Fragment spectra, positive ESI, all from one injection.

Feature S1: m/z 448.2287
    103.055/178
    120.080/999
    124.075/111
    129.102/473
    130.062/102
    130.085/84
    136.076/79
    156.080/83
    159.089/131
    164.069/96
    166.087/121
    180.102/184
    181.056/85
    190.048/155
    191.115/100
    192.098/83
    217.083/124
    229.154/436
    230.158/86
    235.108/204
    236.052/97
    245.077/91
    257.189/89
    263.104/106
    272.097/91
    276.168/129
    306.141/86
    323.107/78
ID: Fragments with one fitting formula: 136.076 C8H10NO+, 120.080 C8H10N+, 103.055 C8H7+. RT 259 s.

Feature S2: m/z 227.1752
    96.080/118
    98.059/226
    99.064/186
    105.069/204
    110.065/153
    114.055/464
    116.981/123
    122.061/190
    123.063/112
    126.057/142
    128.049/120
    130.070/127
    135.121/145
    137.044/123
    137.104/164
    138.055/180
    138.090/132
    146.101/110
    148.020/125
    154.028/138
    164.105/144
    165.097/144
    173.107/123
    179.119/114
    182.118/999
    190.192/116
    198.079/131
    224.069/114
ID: Likely formula C12H22N2O2 ([M+H]+, ion C12H23N2O2+). Much of the strong signal is not assigned to this ion. RT 260 s.

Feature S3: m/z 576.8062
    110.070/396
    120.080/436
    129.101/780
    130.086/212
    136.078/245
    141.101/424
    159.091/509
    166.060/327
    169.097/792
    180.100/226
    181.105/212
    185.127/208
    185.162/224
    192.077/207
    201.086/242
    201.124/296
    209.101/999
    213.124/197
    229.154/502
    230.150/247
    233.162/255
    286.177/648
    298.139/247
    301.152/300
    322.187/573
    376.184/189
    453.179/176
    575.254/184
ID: Fragments with one fitting formula: 159.091 C10H11N2+, 120.080 C8H10N+. RT 261 s.

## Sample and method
Listed for the study as a whole: Homo sapiens, Rattus norvegicus
Acquired on: maXis
Preparation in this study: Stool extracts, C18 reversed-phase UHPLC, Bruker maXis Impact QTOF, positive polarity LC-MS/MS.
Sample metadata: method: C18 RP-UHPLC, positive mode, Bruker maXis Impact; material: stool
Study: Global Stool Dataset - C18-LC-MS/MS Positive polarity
Tags: Stool
Repository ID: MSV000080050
